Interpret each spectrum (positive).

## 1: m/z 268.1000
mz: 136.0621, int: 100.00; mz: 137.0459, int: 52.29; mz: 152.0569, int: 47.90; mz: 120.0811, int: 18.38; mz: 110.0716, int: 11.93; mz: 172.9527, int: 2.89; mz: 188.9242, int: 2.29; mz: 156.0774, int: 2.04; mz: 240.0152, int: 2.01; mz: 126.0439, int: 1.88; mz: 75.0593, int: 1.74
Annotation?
Fragments with one fitting formula: 120.0811 C8H10N+, 110.0716 C5H8N3+. Often a marker: 120.0811 (phenylalanine immonium); isomers are possible. tR 0.4 min.

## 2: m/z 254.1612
mz: 195.1131, int: 100.00 <C10H15N2O2+ (CH5N3 lost)>; mz: 254.1609, int: 69.53 <C11H20N5O2+ precursor>; mz: 120.0807, int: 31.13 <C8H10N+ (C3H10N4O2 lost)>; mz: 137.0460, int: 21.34 <C5H5N4O+ (C6H15NO lost)>; mz: 194.1292, int: 18.14 <C10H16N3O+ (CH4N2O lost)>; mz: 188.9250, int: 8.17; mz: 70.0655, int: 6.03 <C4H8N+ (C7H12N4O2 lost)>; mz: 110.0715, int: 5.01 <C5H8N3+ (C6H12N2O2 lost)>; mz: 174.2077, int: 3.80; mz: 208.0623, int: 3.75
What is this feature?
Tentatively Verpacamide A, NC(N)=NCCCC1NC(=O)C2CCCN2C1=O or a related isomer (C11H19N5O2, [M+H]+). Likely class: Carboxylic acids and derivatives. tR 0.4 min.
Chance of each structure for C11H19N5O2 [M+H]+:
  0.54 Verpacamide A, NC(N)=NCCCC1NC(=O)C2CCCN2C1=O
  0.46 other

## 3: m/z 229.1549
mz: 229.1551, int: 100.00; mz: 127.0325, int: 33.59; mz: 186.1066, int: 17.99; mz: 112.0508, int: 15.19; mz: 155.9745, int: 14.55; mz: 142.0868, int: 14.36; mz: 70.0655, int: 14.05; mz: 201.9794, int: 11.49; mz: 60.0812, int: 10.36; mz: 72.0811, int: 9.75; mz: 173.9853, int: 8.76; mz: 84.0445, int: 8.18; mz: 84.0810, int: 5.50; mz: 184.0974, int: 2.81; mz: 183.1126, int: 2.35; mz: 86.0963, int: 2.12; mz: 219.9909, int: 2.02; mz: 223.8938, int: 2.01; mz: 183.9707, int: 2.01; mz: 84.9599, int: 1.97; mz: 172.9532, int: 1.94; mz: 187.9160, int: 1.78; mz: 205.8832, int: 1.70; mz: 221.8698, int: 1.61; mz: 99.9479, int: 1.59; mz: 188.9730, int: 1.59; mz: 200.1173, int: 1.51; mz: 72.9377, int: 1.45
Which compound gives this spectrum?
Ion formula C11H21N2O3+; adduct and structure open. A better scan would help confirm this. tR 0.4 min.

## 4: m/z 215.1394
mz: 70.0656, int: 100.00 <C4H8N+ (C6H11NO3 lost)>; mz: 215.1406, int: 21.29 <C10H19N2O3+ precursor>; mz: 116.0707, int: 20.98 <C5H10NO2+ (C5H9NO lost)>; mz: 98.9757, int: 18.35; mz: 72.0812, int: 15.32 <C4H10N+ (C6H9NO3 lost)>; mz: 84.9599, int: 15.11; mz: 116.9861, int: 12.59; mz: 141.0007, int: 12.07; mz: 176.9392, int: 5.89; mz: 74.0969, int: 4.53 <C4H12N+ (C6H7NO3 lost)>; mz: 71.0692, int: 3.47; mz: 53.0394, int: 3.25; mz: 86.0967, int: 3.15; mz: 203.9109, int: 3.14; mz: 84.0452, int: 2.97; mz: 173.0125, int: 2.85; mz: 81.0194, int: 2.74
What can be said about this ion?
Ion C10H19N2O3+, likely [M+H]+ of C10H18N2O3; structure open. Likely class: Carboxylic acids and derivatives. A better scan would help confirm this. tR 0.4 min.
Chance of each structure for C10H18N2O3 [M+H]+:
  0.10 H-Pro-Val-OH, CC(C)C(NC(=O)C1CCCN1)C(=O)O
  0.90 other

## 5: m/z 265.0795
mz: 149.0325, int: 100.00 <C5H6N2NaO2+ (C5H8O3 lost)>; mz: 265.0800, int: 99.46 <C10H14N2NaO5+ precursor>; mz: 134.0324, int: 27.81; mz: 148.0480, int: 9.21; mz: 242.9349, int: 7.62; mz: 208.8842, int: 7.43; mz: 158.9968, int: 7.16; mz: 131.1571, int: 6.57; mz: 64.9626, int: 6.46; mz: 65.0393, int: 6.19 <C5H5+>; mz: 62.0889, int: 5.59; mz: 102.0377, int: 5.41
Annotation?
Ion formula probably C10H14N2NaO5+. tR 0.4 min.
Chance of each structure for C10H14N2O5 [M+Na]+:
  0.30 Thymidine, Cc1cn(C2CC(O)C(CO)O2)c(=O)[nH]c1=O
  0.70 other

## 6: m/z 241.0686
mz: 181.0474, int: 100.00 <C7H10NaO4+ (C2H4O2 lost)>; mz: 241.0684, int: 64.06 <C9H14NaO6+ precursor>; mz: 159.0655, int: 33.11 <C7H11O4+ (C2H3NaO2 lost)>; mz: 57.0341, int: 2.35; mz: 83.0108, int: 2.33; mz: 182.0513, int: 2.21; mz: 224.9612, int: 1.77
What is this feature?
[M+Na]+ of C9H14O6; best candidate, uncertain: triacetin, CC(=O)OCC(COC(C)=O)OC(C)=O. Likely class: Glycerolipids. tR 0.5 min.
Chance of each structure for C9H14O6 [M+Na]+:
  0.69 triacetin, CC(=O)OCC(COC(C)=O)OC(C)=O
  0.31 other

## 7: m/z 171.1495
mz: 89.0711, int: 100.00 <C3H9N2O+ (C6H10 lost)>; mz: 171.1495, int: 95.36 <C9H19N2O+ precursor>; mz: 72.0448, int: 69.58 <C3H6NO+ (C6H13N lost)>; mz: 148.9773, int: 33.01; mz: 83.0859, int: 20.20 <C6H11+ (C3H8N2O lost)>; mz: 130.9668, int: 14.27; mz: 86.0966, int: 8.01 <C5H12N+ (C4H7NO lost)>; mz: 107.9507, int: 7.57; mz: 125.9612, int: 6.36; mz: 55.0548, int: 6.05 <C4H7+ (C5H12N2O lost)>; mz: 93.0576, int: 2.36; mz: 92.0494, int: 2.33; mz: 89.9403, int: 2.25; mz: 128.9510, int: 1.79; mz: 119.9837, int: 1.49; mz: 55.9695, int: 1.44; mz: 54.9567, int: 1.26
Identity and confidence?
[M+H]+ of C9H18N2O; best candidate, uncertain: 3-Cyclohexyl-1,1-dimethylurea, CN(C)C(=O)NC1CCCCC1. tR 0.6 min.
Chance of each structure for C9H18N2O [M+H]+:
  0.57 3-Cyclohexyl-1,1-dimethylurea, CN(C)C(=O)NC1CCCCC1
  0.43 other

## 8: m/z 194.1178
mz: 194.1179, int: 100.00 <C11H16NO2+ precursor>; mz: 135.0443, int: 72.61 <C8H7O2+ (C3H9N lost)>; mz: 188.9249, int: 25.17; mz: 58.0657, int: 22.06 <C3H8N+ (C8H8O2 lost)>; mz: 170.9144, int: 8.94; mz: 107.0492, int: 3.34 <C7H7O+ (C4H9NO lost)>; mz: 136.0477, int: 1.42; mz: 59.0734, int: 1.31; mz: 113.9638, int: 0.77
Best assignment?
Tentatively (4-carboxyphenyl)methyl-trimethylazanium, C[N+](C)(C)Cc1ccc(C(=O)O)cc1 or a related isomer (C11H16NO2, [M]+). Likely class: Benzene and substituted derivatives. tR 0.6 min.
Chance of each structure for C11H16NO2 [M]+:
  0.43 (4-carboxyphenyl)methyl-trimethylazanium, C[N+](C)(C)Cc1ccc(C(=O)O)cc1
  0.03 (3-carboxyphenyl)methyl-trimethylazanium, C[N+](C)(C)Cc1cccc(C(=O)O)c1
  0.54 other

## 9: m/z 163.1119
mz: 121.0649, int: 100.00 <C8H9O+ (C3H6 lost)>; mz: 163.1119, int: 50.83 <C11H15O+ precursor>; mz: 139.9822, int: 40.45; mz: 116.9663, int: 17.43; mz: 55.9349, int: 14.58; mz: 107.0859, int: 5.79 <C8H11+ (C3H4O lost)>; mz: 90.9479, int: 5.45; mz: 120.0887, int: 4.16; mz: 80.9454, int: 4.03; mz: 103.0392, int: 3.96; mz: 91.0542, int: 3.85; mz: 116.9493, int: 3.67; mz: 123.9448, int: 3.66; mz: 104.0707, int: 3.59; mz: 136.9537, int: 3.53; mz: 104.0639, int: 3.27; mz: 68.9775, int: 3.27; mz: 81.0554, int: 2.88; mz: 60.0812, int: 2.78; mz: 74.0903, int: 2.72
Which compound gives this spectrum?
Ion C11H15O+, likely [M+H]+ of C11H14O; structure open. tR 0.6 min.
Chance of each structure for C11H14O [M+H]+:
  0.44 4'-Isopropylacetophenone, CC(=O)c1ccc(C(C)C)cc1
  0.56 other

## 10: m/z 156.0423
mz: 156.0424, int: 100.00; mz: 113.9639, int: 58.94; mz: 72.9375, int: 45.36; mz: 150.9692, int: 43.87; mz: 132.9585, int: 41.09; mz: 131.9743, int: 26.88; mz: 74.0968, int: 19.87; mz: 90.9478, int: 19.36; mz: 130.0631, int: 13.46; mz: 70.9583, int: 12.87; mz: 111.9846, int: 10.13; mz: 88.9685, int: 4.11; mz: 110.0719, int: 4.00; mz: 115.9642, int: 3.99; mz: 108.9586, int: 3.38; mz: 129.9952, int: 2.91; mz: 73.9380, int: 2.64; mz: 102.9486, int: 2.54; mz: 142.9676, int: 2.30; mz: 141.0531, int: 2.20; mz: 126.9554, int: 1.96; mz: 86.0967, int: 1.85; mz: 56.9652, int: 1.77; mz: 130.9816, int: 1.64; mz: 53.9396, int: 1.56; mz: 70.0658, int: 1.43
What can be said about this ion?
Reads as inorganic or metal-containing ion. A better scan would help confirm this. tR 0.6 min.

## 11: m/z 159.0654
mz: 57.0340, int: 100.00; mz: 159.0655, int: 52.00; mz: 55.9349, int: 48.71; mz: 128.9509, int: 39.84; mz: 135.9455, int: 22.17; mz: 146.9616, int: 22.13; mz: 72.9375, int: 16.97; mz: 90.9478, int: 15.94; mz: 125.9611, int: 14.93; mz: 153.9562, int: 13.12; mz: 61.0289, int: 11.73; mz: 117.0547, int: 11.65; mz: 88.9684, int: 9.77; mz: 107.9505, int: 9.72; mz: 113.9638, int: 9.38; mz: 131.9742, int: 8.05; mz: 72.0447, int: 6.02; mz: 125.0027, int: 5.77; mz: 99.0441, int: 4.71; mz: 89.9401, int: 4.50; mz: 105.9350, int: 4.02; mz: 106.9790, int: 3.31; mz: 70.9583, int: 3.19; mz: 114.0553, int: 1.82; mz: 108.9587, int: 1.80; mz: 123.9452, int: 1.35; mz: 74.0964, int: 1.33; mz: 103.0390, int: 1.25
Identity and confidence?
Ion formula probably C7H11O4+. May be an in-source fragment. tR 0.6 min.

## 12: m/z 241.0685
mz: 181.0473, int: 100.00 <C7H10NaO4+ (C2H4O2 lost)>; mz: 241.0685, int: 71.34 <C9H14NaO6+ precursor>; mz: 159.0655, int: 41.36 <C7H11O4+ (C2H3NaO2 lost)>; mz: 83.0108, int: 2.99; mz: 182.0508, int: 2.57; mz: 57.0341, int: 2.33; mz: 135.8481, int: 1.59; mz: 69.0762, int: 1.32
Which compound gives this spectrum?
[M+Na]+ of C9H14O6; best candidate, uncertain: triacetin, CC(=O)OCC(COC(C)=O)OC(C)=O. Likely class: Glycerolipids. tR 1.0 min.
Chance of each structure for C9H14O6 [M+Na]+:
  0.69 triacetin, CC(=O)OCC(COC(C)=O)OC(C)=O
  0.31 other

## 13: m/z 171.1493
mz: 171.1495, int: 100.00 <C9H19N2O+ precursor>; mz: 89.0711, int: 99.80 <C3H9N2O+ (C6H10 lost)>; mz: 72.0448, int: 64.50 <C3H6NO+ (C6H13N lost)>; mz: 148.9774, int: 21.64; mz: 83.0858, int: 15.11 <C6H11+ (C3H8N2O lost)>; mz: 130.9668, int: 11.06; mz: 55.0547, int: 7.95 <C4H7+ (C5H12N2O lost)>; mz: 125.9612, int: 7.48; mz: 92.0498, int: 2.74; mz: 107.9508, int: 2.53; mz: 89.9400, int: 2.36; mz: 57.0890, int: 1.31
Which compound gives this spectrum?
Ion C9H19N2O+, likely [M+H]+ of C9H18N2O; structure open. tR 1.1 min.
Chance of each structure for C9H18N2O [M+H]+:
  0.28 3-Cyclohexyl-1,1-dimethylurea, CN(C)C(=O)NC1CCCCC1
  0.72 other

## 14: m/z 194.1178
mz: 194.1179, int: 100.00 <C11H16NO2+ precursor>; mz: 135.0442, int: 66.89 <C8H7O2+ (C3H9N lost)>; mz: 58.0657, int: 19.97 <C3H8N+ (C8H8O2 lost)>; mz: 188.9253, int: 7.09; mz: 170.9146, int: 3.04; mz: 107.0491, int: 2.57; mz: 136.0480, int: 2.32; mz: 149.0597, int: 0.78; mz: 59.0735, int: 0.74; mz: 189.9247, int: 0.69
Best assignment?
[M]+ of C11H16NO2; best candidate, uncertain: (4-carboxyphenyl)methyl-trimethylazanium, C[N+](C)(C)Cc1ccc(C(=O)O)cc1. tR 1.1 min.
Chance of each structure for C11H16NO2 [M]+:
  0.57 (4-carboxyphenyl)methyl-trimethylazanium, C[N+](C)(C)Cc1ccc(C(=O)O)cc1
  0.06 (3-carboxyphenyl)methyl-trimethylazanium, C[N+](C)(C)Cc1cccc(C(=O)O)c1
  0.37 other

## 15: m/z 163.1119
mz: 121.0649, int: 100.00 <C8H9O+ (C3H6 lost)>; mz: 163.1120, int: 41.99 <C11H15O+ precursor>; mz: 139.9826, int: 39.84; mz: 116.9664, int: 14.75; mz: 80.9454, int: 13.11; mz: 123.9459, int: 6.45; mz: 90.9478, int: 5.69; mz: 91.0548, int: 5.18 <C7H7+ (C4H8O lost)>; mz: 105.0339, int: 3.70; mz: 122.0681, int: 3.41; mz: 113.9643, int: 3.31; mz: 55.9349, int: 3.17; mz: 160.8209, int: 3.13; mz: 75.0035, int: 3.07; mz: 105.9364, int: 3.02
Annotation?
Ion C11H15O+, likely [M+H]+ of C11H14O; structure open. tR 1.1 min.
Chance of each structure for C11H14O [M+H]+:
  0.44 4'-Isopropylacetophenone, CC(=O)c1ccc(C(C)C)cc1
  0.56 other

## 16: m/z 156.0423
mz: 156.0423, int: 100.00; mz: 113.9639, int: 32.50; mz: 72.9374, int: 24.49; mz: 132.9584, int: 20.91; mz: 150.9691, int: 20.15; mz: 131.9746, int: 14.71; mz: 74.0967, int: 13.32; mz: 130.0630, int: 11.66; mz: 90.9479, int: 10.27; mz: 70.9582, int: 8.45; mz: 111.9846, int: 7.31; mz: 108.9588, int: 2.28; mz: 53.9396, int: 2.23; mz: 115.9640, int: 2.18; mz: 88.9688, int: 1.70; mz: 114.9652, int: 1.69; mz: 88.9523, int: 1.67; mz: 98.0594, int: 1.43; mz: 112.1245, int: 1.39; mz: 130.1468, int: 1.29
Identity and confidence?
Reads as inorganic or metal-containing ion. A better scan would help confirm this. tR 1.1 min.

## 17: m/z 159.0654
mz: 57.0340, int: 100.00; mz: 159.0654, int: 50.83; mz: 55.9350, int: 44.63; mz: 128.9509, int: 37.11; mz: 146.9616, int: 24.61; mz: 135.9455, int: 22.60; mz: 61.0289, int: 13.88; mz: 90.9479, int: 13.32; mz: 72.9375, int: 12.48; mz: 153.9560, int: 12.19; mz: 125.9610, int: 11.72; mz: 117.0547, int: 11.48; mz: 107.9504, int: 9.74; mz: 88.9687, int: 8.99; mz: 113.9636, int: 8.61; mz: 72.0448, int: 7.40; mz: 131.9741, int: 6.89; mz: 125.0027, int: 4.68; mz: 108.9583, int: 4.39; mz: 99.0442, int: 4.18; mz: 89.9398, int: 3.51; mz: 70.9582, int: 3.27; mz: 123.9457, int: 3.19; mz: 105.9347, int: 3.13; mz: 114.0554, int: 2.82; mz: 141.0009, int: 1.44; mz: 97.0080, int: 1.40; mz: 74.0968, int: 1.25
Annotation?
Ion formula probably C7H11O4+. May be an in-source fragment. tR 1.1 min.

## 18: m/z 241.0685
mz: 181.0475, int: 100.00 <C7H10NaO4+ (C2H4O2 lost)>; mz: 241.0687, int: 68.85 <C9H14NaO6+ precursor>; mz: 159.0656, int: 38.75 <C7H11O4+ (C2H3NaO2 lost)>; mz: 182.0508, int: 6.24; mz: 57.0340, int: 2.52; mz: 83.0107, int: 1.91; mz: 218.0254, int: 1.80; mz: 170.1059, int: 1.53; mz: 66.9080, int: 1.27; mz: 52.0829, int: 1.26
Which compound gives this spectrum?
[M+Na]+ of C9H14O6; best candidate, uncertain: triacetin, CC(=O)OCC(COC(C)=O)OC(C)=O. Likely class: Glycerolipids. tR 1.5 min.
Chance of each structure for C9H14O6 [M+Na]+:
  0.69 triacetin, CC(=O)OCC(COC(C)=O)OC(C)=O
  0.31 other

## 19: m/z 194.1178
mz: 194.1178, int: 100.00 <C11H16NO2+ precursor>; mz: 135.0442, int: 67.97 <C8H7O2+ (C3H9N lost)>; mz: 58.0657, int: 17.25 <C3H8N+ (C8H8O2 lost)>; mz: 107.0494, int: 4.26 <C7H7O+ (C4H9NO lost)>; mz: 188.9242, int: 4.14; mz: 136.0477, int: 1.30; mz: 170.9148, int: 0.84
What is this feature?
[M]+ of C11H16NO2; best candidate, uncertain: (4-carboxyphenyl)methyl-trimethylazanium, C[N+](C)(C)Cc1ccc(C(=O)O)cc1. tR 1.6 min.
Chance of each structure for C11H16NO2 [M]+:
  0.58 (4-carboxyphenyl)methyl-trimethylazanium, C[N+](C)(C)Cc1ccc(C(=O)O)cc1
  0.06 (3-carboxyphenyl)methyl-trimethylazanium, C[N+](C)(C)Cc1cccc(C(=O)O)c1
  0.36 other

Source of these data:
Species: Mus musculus
Mass spectrometer: Q Exactive
Extract: methanol-water (1:1)
Method: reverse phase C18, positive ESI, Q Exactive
Dataset: ABX 3D Mouse Plates 1-16
Tags: 3DMouse
